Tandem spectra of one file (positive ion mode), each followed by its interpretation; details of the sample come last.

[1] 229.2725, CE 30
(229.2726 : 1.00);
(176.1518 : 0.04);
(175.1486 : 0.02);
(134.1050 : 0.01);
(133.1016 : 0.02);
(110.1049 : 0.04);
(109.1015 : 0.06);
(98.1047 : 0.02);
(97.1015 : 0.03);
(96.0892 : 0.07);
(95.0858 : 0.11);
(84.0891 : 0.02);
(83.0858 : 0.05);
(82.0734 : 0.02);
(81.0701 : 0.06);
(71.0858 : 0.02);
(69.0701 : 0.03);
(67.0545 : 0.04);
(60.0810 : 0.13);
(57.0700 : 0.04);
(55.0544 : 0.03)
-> The ion is C15H34N+. The selected precursor is its M+1 isotope peak. The spectrum may be mixed. Elutes at 322 s.

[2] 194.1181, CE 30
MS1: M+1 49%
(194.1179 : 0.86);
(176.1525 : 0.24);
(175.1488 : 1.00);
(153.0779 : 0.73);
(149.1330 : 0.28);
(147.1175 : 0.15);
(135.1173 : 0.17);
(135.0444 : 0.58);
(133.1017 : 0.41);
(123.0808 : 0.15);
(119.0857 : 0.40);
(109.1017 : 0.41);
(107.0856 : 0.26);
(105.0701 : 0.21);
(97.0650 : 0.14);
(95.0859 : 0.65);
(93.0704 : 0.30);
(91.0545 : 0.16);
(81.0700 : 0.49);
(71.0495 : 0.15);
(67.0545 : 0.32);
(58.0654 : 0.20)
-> Losses from the precursor: C3H9N to 135.0444, C2H5NO2 to 119.0857. Low-mass fragments fit 153.0779 C6H9N4O+, 147.1175 C11H15+, 135.1173 C10H15+, 133.1017 C10H13+, 123.0808 C8H11O+, 119.0857 C9H11+, 109.1017 C8H13+, 107.0856 C8H11+, 105.0701 C8H9+, 97.0650 C6H9O+, 95.0859 C7H11+, 93.0704 C7H9+, 91.0545 C7H7+, 81.0700 C6H9+, 71.0495 C4H7O+, 67.0545 C5H7+, 58.0654 C3H8N+. Elutes at 322 s.

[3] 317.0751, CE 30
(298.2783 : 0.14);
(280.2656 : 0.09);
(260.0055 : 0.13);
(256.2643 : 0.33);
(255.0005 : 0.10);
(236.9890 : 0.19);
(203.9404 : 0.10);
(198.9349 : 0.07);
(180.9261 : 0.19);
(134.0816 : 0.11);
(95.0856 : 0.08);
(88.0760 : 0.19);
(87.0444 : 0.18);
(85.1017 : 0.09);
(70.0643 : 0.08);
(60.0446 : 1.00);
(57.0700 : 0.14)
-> Low-mass fragments fit 134.0816 C5H12NO3+, 95.0856 C7H11+, 88.0760 C4H10NO+, 87.0444 C4H7O2+, 85.1017 C6H13+, 60.0446 C2H6NO+, 57.0700 C4H9+. The spectrum may be mixed. Elutes at 322 s.

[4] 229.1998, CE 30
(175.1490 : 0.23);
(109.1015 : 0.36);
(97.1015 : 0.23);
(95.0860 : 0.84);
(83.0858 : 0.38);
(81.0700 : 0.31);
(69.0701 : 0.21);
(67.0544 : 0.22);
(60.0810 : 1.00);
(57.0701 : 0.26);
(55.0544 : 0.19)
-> Likely formula C13H25NO2 ([M+H]+, ion C13H26NO2+). The selected precursor is its M+1 isotope peak. The spectrum may be mixed. Elutes at 322 s.

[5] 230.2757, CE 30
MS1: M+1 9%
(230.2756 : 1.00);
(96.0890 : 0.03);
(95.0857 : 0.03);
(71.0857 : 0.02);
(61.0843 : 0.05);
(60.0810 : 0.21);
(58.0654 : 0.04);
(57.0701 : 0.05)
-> Unassigned. Elutes at 323 s.

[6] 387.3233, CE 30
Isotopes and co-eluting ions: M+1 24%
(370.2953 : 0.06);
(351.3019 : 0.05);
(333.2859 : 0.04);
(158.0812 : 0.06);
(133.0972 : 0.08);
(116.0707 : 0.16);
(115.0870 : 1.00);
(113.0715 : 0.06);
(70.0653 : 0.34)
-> Tentatively 3-hydroxyhexadecanoyl ornithine, CCCCCCCCCCCCCC(O)CC(=O)NC(CCCN)C(=O)O or a related isomer (C21H42N2O4, [M+H]+). Likely class: Carboxylic acids and derivatives. Elutes at 323 s.
Peak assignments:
70.0653 C4H8N+
113.0715 C5H9N2O+
115.0870 C5H11N2O+
116.0707 C5H10NO2+
133.0972 C5H13N2O2+
158.0812 C7H12NO3+
351.3019 C21H39N2O2+ (2 H2O lost)
370.2953 C21H40NO4+ (NH3 lost)
Candidates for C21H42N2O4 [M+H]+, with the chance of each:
0.56 3-hydroxyhexadecanoyl ornithine, CCCCCCCCCCCCCC(O)CC(=O)NC(CCCN)C(=O)O
0.44 none of these

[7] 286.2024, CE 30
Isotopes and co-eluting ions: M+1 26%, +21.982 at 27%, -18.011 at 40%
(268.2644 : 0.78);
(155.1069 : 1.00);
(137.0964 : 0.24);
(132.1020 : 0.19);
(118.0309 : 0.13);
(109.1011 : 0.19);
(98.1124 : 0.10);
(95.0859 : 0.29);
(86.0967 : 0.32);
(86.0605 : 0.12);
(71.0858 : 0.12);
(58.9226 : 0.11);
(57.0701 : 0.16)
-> Best ion formula, uncertain: C15H28NO4+. Elutes at 323 s.
Peak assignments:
57.0701 C4H9+
71.0858 C5H11+
86.0605 C4H8NO+
86.0967 C5H12N+
95.0859 C7H11+
109.1011 C8H13+
132.1020 C6H14NO2+
137.0964 C9H13O+
155.1069 C9H15O2+

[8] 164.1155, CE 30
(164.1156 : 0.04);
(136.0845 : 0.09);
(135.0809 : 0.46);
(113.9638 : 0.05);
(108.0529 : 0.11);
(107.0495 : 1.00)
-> The ion is C11H15O+. The selected precursor is its M+1 isotope peak. Elutes at 323 s.

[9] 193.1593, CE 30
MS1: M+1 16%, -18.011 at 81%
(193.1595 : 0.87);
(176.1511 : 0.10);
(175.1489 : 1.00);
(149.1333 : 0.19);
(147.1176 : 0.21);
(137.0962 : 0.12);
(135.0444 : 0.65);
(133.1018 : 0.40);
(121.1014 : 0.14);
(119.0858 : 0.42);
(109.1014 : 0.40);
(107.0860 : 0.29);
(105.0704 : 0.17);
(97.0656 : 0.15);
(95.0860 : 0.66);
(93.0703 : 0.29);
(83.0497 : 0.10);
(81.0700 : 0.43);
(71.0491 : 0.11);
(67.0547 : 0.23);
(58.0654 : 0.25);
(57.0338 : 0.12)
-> Likely formula C13H20O ([M+H]+, ion C13H21O+). Elutes at 323 s.
Peak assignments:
57.0338 C3H5O+
67.0547 C5H7+
71.0491 C4H7O+
81.0700 C6H9+
83.0497 C5H7O+
93.0703 C7H9+
95.0860 C7H11+ (C6H10O lost)
97.0656 C6H9O+ (C7H12 lost)
105.0704 C8H9+ (C5H12O lost)
107.0860 C8H11+ (C5H10O lost)
109.1014 C8H13+ (C5H8O lost)
119.0858 C9H11+ (C4H10O lost)
121.1014 C9H13+ (C4H8O lost)
133.1018 C10H13+ (C3H8O lost)
137.0962 C9H13O+ (C4H8 lost)
147.1176 C11H15+ (C2H6O lost)
149.1333 C11H17+ (C2H4O lost)
175.1489 C13H19+ (H2O lost)
193.1595 precursor

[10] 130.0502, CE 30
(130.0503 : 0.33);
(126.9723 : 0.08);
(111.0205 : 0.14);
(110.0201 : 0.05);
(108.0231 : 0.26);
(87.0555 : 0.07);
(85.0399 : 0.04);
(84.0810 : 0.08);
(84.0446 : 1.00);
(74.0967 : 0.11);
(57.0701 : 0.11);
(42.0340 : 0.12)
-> Likely Pyroglutamic acid, O=C1CCC(C(=O)O)N1 (C5H7NO3, [M+H]+). The spectrum may be mixed. Elutes at 328 s.
Peak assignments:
42.0340 C2H4N+ (C3H4O3 lost)
84.0446 C4H6NO+ (CH2O2 lost)
130.0503 precursor
Candidates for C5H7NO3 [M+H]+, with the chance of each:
0.72 Pyroglutamic acid, O=C1CCC(C(=O)O)N1
0.28 none of these

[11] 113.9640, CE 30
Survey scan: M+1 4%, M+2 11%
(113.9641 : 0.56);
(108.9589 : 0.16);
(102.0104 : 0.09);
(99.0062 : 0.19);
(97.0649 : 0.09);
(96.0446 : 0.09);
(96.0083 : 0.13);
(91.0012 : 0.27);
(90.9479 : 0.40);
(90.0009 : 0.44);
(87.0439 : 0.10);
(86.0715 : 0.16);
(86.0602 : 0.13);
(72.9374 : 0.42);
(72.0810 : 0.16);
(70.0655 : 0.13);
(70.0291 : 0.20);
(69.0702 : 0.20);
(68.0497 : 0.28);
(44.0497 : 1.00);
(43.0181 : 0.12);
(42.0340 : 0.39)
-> Unassigned. Elutes at 328 s.

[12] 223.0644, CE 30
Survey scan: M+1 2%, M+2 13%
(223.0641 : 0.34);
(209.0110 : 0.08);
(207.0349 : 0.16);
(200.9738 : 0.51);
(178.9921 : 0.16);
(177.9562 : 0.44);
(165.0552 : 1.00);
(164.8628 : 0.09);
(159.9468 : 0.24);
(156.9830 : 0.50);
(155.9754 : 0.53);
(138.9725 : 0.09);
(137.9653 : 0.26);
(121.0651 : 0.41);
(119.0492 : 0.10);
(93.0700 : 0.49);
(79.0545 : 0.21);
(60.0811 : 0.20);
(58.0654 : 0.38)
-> Low-mass fragments fit 121.0651 C8H9O+, 119.0492 C8H7O+, 93.0700 C7H9+, 79.0545 C6H7+, 58.0654 C3H8N+. Elutes at 328 s.

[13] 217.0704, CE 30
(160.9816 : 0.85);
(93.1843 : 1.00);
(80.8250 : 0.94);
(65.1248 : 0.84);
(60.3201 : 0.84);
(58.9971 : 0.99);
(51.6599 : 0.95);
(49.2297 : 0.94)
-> The ion is C8H10N4NaO2+. Another ion of the same compound would help confirm this. The spectrum may be mixed. Elutes at 329 s.

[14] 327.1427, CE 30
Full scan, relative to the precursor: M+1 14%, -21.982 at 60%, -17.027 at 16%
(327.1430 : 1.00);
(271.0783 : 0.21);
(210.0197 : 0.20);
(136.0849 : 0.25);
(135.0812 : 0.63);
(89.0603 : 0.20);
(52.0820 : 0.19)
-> The ion is C14H24NaO7+. Another ion of the same compound would help confirm this. Elutes at 329 s.

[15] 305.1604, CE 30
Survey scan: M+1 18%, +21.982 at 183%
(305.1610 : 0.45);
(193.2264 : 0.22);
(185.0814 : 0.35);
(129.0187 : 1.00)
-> Best ion formula, uncertain: C14H25O7+. Elutes at 330 s.
Peak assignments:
129.0187 C5H5O4+
185.0814 C9H13O4+
305.1610 precursor
Candidates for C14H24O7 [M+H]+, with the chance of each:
0.12 5-butoxy-3-butoxycarbonyl-3-hydroxy-5-oxopentanoic acid, CCCCOC(=O)CC(O)(CC(=O)O)C(=O)OCCCC
0.88 none of these

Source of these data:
Mass spectrometer: Thermo Orbitrap Exploris 120
Group: thermophile
Treatment: thermophilic isolate inoculated, 55 C for 48 hours
Material: sterilized milk culture
Method: positive ion mode
Strain: isolate FR1
This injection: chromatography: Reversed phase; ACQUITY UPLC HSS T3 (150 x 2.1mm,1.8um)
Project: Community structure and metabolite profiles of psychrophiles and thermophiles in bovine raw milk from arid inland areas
